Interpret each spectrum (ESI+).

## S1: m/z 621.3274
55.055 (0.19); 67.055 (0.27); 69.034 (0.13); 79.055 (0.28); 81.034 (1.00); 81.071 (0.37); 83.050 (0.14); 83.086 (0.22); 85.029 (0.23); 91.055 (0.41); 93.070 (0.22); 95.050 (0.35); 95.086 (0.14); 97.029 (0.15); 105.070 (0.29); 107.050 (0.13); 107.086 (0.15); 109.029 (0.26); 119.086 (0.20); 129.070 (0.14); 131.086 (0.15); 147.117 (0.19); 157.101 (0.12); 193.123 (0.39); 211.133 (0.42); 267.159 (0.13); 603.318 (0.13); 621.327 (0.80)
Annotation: Ion formula probably C33H49O11+. Confidence 0.77. CE 27.5.
Peaks:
- 621.327 = C33H49O11+ precursor
- 603.318 = C33H47O10+ loss of H2O
- 267.159 = C15H23O4+
- 211.133 = C12H19O3+
- 193.123 = C12H17O2+
- 157.101 = C12H13+
- 147.117 = C11H15+
- 131.086 = C10H11+
- 129.070 = C10H9+
- 119.086 = C9H11+
- 109.029 = C6H5O2+
- 107.086 = C8H11+
- 107.050 = C7H7O+
- 105.070 = C8H9+
- 97.029 = C5H5O2+
- 95.086 = C7H11+
- 95.050 = C6H7O+
- 93.070 = C7H9+
- 91.055 = C7H7+
- 85.029 = C4H5O2+
- 83.086 = C6H11+
- 83.050 = C5H7O+
- 81.071 = C6H9+
- 81.034 = C5H5O+
- 79.055 = C6H7+
- 69.034 = C4H5O+
- 67.055 = C5H7+
- 55.055 = C4H7+

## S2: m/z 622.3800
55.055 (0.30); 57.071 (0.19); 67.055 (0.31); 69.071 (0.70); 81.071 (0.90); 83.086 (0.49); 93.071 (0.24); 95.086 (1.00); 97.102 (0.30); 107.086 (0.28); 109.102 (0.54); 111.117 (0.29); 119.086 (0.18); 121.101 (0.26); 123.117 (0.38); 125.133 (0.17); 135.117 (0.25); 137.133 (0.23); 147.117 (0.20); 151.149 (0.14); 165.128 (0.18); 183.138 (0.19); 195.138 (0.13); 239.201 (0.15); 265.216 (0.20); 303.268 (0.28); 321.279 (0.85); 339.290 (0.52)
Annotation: Ranked ion formulas (unconfirmed): C30H56NO12+ (score 0.65, explains 85%). Assuming C30H56NO12+: peaks explained: 339.290 C21H39O3+, 321.279 C21H37O2+, 303.268 C21H35O+, 265.216 C17H29O2+, 239.201 C15H27O2+, 195.138 C12H19O2+, 183.138 C11H19O2+, 165.128 C11H17O+, 151.149 C11H19+, 147.117 C11H15+, 137.133 C10H17+, 135.117 C10H15+, 125.133 C9H17+, 123.117 C9H15+, 121.101 C9H13+, 119.086 C9H11+, 111.117 C8H15+, 109.102 C8H13+, 107.086 C8H11+, 97.102 C7H13+, 95.086 C7H11+, 93.071 C7H9+, 83.086 C6H11+, 81.071 C6H9+, 69.071 C5H9+, 67.055 C5H7+, 57.071 C4H9+, 55.055 C4H7+. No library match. CE 27.5.

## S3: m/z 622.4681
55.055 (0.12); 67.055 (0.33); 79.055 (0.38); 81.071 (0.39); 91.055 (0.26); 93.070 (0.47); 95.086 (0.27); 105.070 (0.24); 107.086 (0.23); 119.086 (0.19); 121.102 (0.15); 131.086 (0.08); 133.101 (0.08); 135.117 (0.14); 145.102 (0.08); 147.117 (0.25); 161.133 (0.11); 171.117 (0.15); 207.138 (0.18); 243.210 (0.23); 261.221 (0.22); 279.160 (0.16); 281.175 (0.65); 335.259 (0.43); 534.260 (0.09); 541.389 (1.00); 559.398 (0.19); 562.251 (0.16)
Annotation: Ion formula probably C36H64NO7+. Confidence 0.81. CE 27.5.
Peaks:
- 541.389 = C34H53O5+ loss of C2H11NO2
- 335.259 = C21H35O3+
- 281.175 = C16H25O4+
- 279.160 = C16H23O4+
- 261.221 = C18H29O+
- 207.138 = C13H19O2+
- 171.117 = C13H15+
- 161.133 = C12H17+
- 147.117 = C11H15+
- 145.102 = C11H13+
- 135.117 = C10H15+
- 133.101 = C10H13+
- 131.086 = C10H11+
- 121.102 = C9H13+
- 119.086 = C9H11+
- 107.086 = C8H11+
- 105.070 = C8H9+
- 95.086 = C7H11+
- 93.070 = C7H9+
- 91.055 = C7H7+
- 81.071 = C6H9+
- 79.055 = C6H7+
- 67.055 = C5H7+
- 55.055 = C4H7+

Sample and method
Organism listed for the study: Forsythia viridissima
Acquired on: Q Exactive
Project: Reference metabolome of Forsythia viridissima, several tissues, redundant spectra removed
